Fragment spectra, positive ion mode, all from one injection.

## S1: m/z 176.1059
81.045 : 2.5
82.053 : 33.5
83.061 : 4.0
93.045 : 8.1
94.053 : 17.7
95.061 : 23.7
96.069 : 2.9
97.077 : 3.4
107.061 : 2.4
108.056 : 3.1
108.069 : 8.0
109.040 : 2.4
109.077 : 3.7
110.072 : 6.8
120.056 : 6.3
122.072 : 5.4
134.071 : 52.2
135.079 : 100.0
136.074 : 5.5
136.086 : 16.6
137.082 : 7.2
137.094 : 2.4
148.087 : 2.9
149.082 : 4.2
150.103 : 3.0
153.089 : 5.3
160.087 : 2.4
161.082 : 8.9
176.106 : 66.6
Fragments with one fitting formula: 137.082 C6H9N4+, 134.071 C7H8N3+, 122.072 C6H8N3+, 120.056 C6H6N3+, 110.072 C5H8N3+. Eluted at 6.7 min.

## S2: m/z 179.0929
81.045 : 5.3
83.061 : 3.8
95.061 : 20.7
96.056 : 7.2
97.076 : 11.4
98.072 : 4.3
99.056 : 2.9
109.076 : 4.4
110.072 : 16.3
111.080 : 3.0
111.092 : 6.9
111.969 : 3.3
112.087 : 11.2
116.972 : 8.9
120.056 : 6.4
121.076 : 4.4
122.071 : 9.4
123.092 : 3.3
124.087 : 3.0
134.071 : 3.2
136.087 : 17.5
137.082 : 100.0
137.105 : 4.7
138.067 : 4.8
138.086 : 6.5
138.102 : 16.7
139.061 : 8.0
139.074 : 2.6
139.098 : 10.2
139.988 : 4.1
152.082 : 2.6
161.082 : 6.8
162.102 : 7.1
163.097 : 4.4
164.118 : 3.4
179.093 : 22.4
Likely formula C8H10N4O ([M+H]+, ion C8H11N4O+). (p = 0.84). Eluted at 6.7 min.
Peak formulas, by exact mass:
- 179.093 C8H11N4O+ (precursor)
- 161.082 C8H9N4+ (loss of H2O)
- 139.061 C5H7N4O+ (loss of C3H4)
- 138.067 C6H8N3O+ (loss of C2H3N)
- 137.082 C6H9N4+ (loss of C2H2O)
- 136.087 C7H10N3+ (loss of HNCO)
- 122.071 C6H8N3+ (loss of C2H3NO)
- 121.076 C7H9N2+ (loss of CH2N2O)
- 120.056 C6H6N3+ (loss of C2H5NO)
- 112.087 C5H10N3+ (loss of C3HNO)
- 111.092 C6H11N2+ (loss of C2N2O)
- 110.072 C5H8N3+ (loss of C3H3NO)
- 109.076 C6H9N2+ (loss of C2H2N2O)
- 98.072 C4H8N3+ (loss of C4H3NO)
- 97.076 C5H9N2+ (loss of C3H2N2O)
- 96.056 C4H6N3+ (loss of C4H5NO)
- 95.061 C5H7N2+ (loss of C3H4N2O)
- 81.045 C4H5N2+ (loss of C4H6N2O)

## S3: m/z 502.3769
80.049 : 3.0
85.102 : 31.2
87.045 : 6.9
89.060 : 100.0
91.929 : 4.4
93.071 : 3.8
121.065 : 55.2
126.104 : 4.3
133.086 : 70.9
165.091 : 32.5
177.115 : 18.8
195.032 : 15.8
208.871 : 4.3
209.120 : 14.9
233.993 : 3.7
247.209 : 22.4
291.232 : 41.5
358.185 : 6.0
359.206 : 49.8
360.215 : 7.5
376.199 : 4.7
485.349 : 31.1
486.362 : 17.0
[M+NH4]+ of C27H48O7; a weak lead is CCCCCCCCCc1ccc(OCCOCCOCCOCCOCCOCCO)cc1 or something close to it. (p = 0.51). Eluted at 6.7 min.
Ranked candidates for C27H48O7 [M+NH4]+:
- CCCCCCC(C)(C)c1ccc(OCCOCCOCCOCCOCCOCCO)cc1: 0.21
- CCCCCCCCCc1ccc(OCCOCCOCCOCCOCCOCCO)cc1: 0.14
- none of these: 0.65
Peak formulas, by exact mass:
- 485.349 C27H49O7+ (loss of NH3)
- 359.206 C18H31O7+ (loss of C9H21N)
- 209.120 C15H15N+•
- 165.091 C10H13O2+
- 121.065 C8H9O+
- 87.045 C4H7O2+
- 85.102 C6H13+

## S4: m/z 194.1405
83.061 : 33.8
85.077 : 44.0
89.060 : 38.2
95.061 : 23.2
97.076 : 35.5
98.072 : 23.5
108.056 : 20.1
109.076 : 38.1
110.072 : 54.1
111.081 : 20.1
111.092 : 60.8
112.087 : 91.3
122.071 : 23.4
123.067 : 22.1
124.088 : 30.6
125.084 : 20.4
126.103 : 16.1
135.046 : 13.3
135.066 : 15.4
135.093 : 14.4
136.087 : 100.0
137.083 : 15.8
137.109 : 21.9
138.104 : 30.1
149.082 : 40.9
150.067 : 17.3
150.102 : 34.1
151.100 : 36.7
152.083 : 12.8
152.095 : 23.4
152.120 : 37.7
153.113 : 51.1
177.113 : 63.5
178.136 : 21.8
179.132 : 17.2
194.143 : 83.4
Mass differences fit NH3 to 177.113, C3H6 to 152.095, C2H7N to 149.082, C3H9N to 135.066. Tentative formulas, best first: C9H16N5+, score 0.77. If C9H16N5+: fragment formulas: 153.113 C7H13N4+, 150.102 C8H12N3+, 149.082 C7H9N4+, 136.087 C7H10N3+, 135.066 C6H7N4+, 126.103 C6H12N3+, 123.067 C5H7N4+, 122.071 C6H8N3+, 112.087 C5H10N3+, 111.092 C6H11N2+, 110.072 C5H8N3+, 109.076 C6H9N2+, 108.056 C5H6N3+, 98.072 C4H8N3+, 97.076 C5H9N2+, 95.061 C5H7N2+, 85.077 C4H9N2+, 83.061 C4H7N2+. Eluted at 6.8 min.

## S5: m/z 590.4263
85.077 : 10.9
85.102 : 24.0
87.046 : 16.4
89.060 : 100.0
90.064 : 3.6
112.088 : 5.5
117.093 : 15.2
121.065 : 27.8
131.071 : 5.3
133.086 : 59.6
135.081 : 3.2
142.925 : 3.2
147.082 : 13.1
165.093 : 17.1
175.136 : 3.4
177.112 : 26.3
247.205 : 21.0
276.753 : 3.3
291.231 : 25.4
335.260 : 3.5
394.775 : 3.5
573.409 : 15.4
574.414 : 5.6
[M+NH4]+ of C31H56O9; a weak lead is CCCCCCCCCc1ccc(OCCOCCOCCOCCOCCOCCOCCOCCO)cc1 or something close to it. (p = 0.52). Eluted at 6.8 min.
Ranked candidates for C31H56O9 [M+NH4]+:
- CCCCCCCCCc1ccc(OCCOCCOCCOCCOCCOCCOCCOCCO)cc1: 0.30
- CCCCCCC(C)(C)c1ccc(OCCOCCOCCOCCOCCOCCOCCOCCO)cc1: 0.20
- none of these: 0.50
Peak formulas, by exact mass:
- 291.231 C19H31O2+
- 247.205 C17H27O+
- 121.065 C8H9O+
- 85.102 C6H13+

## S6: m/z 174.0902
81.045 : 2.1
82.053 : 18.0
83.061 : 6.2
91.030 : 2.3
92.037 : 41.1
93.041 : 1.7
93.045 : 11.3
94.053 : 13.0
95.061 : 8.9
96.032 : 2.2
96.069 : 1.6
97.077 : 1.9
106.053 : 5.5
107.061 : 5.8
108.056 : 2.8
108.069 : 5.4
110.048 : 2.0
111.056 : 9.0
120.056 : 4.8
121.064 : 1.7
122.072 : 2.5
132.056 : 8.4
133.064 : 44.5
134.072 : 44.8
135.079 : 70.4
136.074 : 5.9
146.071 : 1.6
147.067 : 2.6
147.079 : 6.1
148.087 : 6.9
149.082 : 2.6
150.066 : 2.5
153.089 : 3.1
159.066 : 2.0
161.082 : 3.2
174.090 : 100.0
Fragments with one fitting formula: 134.072 C7H8N3+, 132.056 C7H6N3+, 120.056 C6H6N3+, 107.061 C6H7N2+. Eluted at 6.8 min.

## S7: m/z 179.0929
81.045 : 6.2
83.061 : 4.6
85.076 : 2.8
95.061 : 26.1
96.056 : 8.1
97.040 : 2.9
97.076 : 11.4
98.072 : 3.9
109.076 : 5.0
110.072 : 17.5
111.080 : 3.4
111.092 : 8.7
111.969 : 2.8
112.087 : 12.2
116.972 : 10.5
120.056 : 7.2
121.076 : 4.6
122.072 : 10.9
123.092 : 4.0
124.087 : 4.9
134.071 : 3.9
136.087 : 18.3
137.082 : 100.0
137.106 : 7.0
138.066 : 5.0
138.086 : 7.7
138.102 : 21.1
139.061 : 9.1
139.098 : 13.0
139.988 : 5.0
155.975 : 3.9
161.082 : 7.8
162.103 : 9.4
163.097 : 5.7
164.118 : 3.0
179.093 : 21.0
Likely formula C8H10N4O ([M+H]+, ion C8H11N4O+). (p = 0.83). Eluted at 6.8 min.
Peak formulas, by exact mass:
- 179.093 C8H11N4O+ (precursor)
- 161.082 C8H9N4+ (loss of H2O)
- 139.061 C5H7N4O+ (loss of C3H4)
- 138.066 C6H8N3O+ (loss of C2H3N)
- 137.082 C6H9N4+ (loss of C2H2O)
- 136.087 C7H10N3+ (loss of HNCO)
- 124.087 C6H10N3+ (loss of C2HNO)
- 123.092 C7H11N2+ (loss of CN2O)
- 122.072 C6H8N3+ (loss of C2H3NO)
- 121.076 C7H9N2+ (loss of CH2N2O)
- 120.056 C6H6N3+ (loss of C2H5NO)
- 112.087 C5H10N3+ (loss of C3HNO)
- 111.092 C6H11N2+ (loss of C2N2O)
- 110.072 C5H8N3+ (loss of C3H3NO)
- 109.076 C6H9N2+ (loss of C2H2N2O)
- 97.076 C5H9N2+ (loss of C3H2N2O)
- 96.056 C4H6N3+ (loss of C4H5NO)
- 95.061 C5H7N2+ (loss of C3H4N2O)
- 83.061 C4H7N2+ (loss of C4H4N2O)
- 81.045 C4H5N2+ (loss of C4H6N2O)

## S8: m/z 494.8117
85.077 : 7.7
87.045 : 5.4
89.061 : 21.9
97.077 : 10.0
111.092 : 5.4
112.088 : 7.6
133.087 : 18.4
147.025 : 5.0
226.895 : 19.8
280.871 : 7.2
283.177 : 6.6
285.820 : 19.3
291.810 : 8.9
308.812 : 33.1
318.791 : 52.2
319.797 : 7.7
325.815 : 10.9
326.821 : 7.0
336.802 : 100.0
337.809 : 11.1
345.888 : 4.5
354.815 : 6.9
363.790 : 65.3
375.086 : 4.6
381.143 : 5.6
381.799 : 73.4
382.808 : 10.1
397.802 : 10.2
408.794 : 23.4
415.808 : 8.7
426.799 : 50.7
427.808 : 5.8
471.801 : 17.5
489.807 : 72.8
Likely inorganic or metal-containing ion. (p = 0.80). Eluted at 6.9 min.

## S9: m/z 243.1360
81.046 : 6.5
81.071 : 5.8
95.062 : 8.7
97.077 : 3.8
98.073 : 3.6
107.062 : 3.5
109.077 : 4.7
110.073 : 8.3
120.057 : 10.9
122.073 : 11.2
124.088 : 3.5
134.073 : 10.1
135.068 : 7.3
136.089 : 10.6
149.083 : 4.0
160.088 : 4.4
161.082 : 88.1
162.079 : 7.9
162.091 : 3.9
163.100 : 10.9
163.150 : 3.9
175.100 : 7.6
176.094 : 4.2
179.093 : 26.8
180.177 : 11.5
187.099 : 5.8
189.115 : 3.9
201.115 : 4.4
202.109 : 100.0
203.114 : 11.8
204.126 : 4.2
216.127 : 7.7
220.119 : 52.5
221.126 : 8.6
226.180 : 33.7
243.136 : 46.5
Composition C12H15N6+; not identified further. Another ion of the same compound would help confirm this. Eluted at 6.9 min.

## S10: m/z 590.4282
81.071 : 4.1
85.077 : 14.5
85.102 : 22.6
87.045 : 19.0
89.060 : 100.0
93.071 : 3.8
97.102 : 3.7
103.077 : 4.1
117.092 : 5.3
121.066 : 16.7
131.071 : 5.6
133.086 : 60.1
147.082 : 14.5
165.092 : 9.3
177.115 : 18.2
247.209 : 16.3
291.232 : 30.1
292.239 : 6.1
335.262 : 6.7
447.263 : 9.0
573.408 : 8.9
Fragments with one fitting formula: 131.071 C6H11O3+, 89.060 C4H9O2+. Often a marker: 89.060 (polyethylene glycol unit); isomers are possible. Eluted at 6.9 min.

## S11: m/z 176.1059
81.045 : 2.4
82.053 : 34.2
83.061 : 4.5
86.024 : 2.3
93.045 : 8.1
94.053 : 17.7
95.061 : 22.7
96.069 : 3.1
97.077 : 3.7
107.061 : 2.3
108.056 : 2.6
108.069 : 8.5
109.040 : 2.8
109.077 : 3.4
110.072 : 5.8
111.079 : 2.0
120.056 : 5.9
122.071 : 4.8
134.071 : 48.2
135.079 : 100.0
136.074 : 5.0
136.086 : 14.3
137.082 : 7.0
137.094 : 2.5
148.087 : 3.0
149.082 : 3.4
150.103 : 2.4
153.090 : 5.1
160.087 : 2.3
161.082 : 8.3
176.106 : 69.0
Fragments with one fitting formula: 137.082 C6H9N4+, 134.071 C7H8N3+, 120.056 C6H6N3+, 110.072 C5H8N3+. Eluted at 6.9 min.

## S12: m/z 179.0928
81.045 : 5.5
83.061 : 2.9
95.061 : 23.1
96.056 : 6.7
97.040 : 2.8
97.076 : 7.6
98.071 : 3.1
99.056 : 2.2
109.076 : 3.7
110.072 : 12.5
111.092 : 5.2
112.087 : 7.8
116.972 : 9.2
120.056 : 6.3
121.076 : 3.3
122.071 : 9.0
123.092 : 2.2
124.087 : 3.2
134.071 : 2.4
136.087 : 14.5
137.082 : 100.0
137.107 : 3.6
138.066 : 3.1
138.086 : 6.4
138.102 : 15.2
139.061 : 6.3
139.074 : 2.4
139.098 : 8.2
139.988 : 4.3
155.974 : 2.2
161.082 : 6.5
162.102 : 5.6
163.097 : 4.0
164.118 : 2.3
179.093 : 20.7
Likely formula C8H10N4O ([M+H]+, ion C8H11N4O+). (p = 0.84). Eluted at 6.9 min.
Peak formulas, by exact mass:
- 179.093 C8H11N4O+ (precursor)
- 161.082 C8H9N4+ (loss of H2O)
- 139.061 C5H7N4O+ (loss of C3H4)
- 137.082 C6H9N4+ (loss of C2H2O)
- 136.087 C7H10N3+ (loss of HNCO)
- 122.071 C6H8N3+ (loss of C2H3NO)
- 120.056 C6H6N3+ (loss of C2H5NO)
- 112.087 C5H10N3+ (loss of C3HNO)
- 111.092 C6H11N2+ (loss of C2N2O)
- 110.072 C5H8N3+ (loss of C3H3NO)
- 97.076 C5H9N2+ (loss of C3H2N2O)
- 96.056 C4H6N3+ (loss of C4H5NO)
- 95.061 C5H7N2+ (loss of C3H4N2O)
- 81.045 C4H5N2+ (loss of C4H6N2O)

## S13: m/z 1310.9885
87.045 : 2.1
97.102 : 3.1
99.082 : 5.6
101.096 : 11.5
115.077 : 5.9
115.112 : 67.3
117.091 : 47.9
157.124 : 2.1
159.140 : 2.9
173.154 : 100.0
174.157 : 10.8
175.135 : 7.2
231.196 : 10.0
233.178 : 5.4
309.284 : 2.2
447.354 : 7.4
Fragments with one fitting formula: 117.091 C6H13O2+, 115.112 C7H15O+, 101.096 C6H13O+. Eluted at 6.9 min.

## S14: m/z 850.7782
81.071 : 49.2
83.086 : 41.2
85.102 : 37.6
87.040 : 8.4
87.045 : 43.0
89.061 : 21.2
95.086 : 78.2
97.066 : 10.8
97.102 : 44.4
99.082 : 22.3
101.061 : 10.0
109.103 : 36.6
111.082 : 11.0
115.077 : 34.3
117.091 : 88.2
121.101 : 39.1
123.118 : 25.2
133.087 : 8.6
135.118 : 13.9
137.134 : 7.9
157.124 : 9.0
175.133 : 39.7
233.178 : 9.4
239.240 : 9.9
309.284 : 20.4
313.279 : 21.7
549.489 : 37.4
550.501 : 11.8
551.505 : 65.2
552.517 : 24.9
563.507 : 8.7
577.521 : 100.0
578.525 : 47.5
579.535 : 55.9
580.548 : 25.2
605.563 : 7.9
Tentative composition C53H102NO6+. Eluted at 7.0 min.

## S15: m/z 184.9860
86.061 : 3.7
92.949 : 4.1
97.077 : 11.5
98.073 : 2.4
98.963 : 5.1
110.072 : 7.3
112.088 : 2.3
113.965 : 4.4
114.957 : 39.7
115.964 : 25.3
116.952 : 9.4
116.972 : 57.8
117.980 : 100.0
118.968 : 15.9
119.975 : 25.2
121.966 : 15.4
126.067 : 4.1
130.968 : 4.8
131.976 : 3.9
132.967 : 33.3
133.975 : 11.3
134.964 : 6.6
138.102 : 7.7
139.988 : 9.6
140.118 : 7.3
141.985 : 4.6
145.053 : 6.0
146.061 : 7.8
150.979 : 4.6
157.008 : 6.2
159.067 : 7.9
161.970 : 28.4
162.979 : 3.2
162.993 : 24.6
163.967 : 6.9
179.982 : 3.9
Likely inorganic or metal-containing ion. (p = 0.80). Eluted at 7.0 min.

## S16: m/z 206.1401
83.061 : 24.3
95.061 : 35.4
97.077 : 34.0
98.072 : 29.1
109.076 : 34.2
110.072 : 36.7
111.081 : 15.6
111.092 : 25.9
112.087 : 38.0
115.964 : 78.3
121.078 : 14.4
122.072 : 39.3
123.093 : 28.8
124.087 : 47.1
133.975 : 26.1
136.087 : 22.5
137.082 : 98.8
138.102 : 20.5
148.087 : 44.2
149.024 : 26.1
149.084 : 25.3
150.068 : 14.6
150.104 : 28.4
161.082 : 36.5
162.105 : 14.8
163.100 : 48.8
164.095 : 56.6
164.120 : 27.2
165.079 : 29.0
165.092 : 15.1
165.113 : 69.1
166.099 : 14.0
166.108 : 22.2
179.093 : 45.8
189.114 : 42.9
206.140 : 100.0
Tentative composition C10H16N5+. (p = 0.68). Eluted at 7.0 min.
Peak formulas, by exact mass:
- 206.140 C10H16N5+ (precursor)
- 189.114 C10H13N4+ (loss of NH3)
- 166.108 C7H12N5+ (loss of C3H4)
- 165.113 C8H13N4+ (loss of C2H3N)
- 161.082 C8H9N4+ (loss of C2H7N)
- 148.087 C8H10N3+ (loss of C2H6N2)
- 138.102 C7H12N3+ (loss of C3H4N2)
- 137.082 C6H9N4+ (loss of C4H7N)
- 136.087 C7H10N3+ (loss of C3H6N2)
- 124.087 C6H10N3+ (loss of C4H6N2)
- 122.072 C6H8N3+ (loss of C4H8N2)
- 112.087 C5H10N3+ (loss of C5H6N2)
- 111.092 C6H11N2+ (loss of C4H5N3)
- 110.072 C5H8N3+ (loss of C5H8N2)
- 109.076 C6H9N2+ (loss of C4H7N3)
- 98.072 C4H8N3+ (loss of C6H8N2)
- 97.077 C5H9N2+ (loss of C5H7N3)
- 95.061 C5H7N2+ (loss of C5H9N3)
- 83.061 C4H7N2+ (loss of C6H9N3)

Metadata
Listed for the study as a whole: Homo sapiens, environmental samples
MS platform: Orbitrap (Q-Exactive)
Preparation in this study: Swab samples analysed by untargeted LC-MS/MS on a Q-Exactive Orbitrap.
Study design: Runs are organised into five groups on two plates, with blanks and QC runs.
Sample: material: swab
Repository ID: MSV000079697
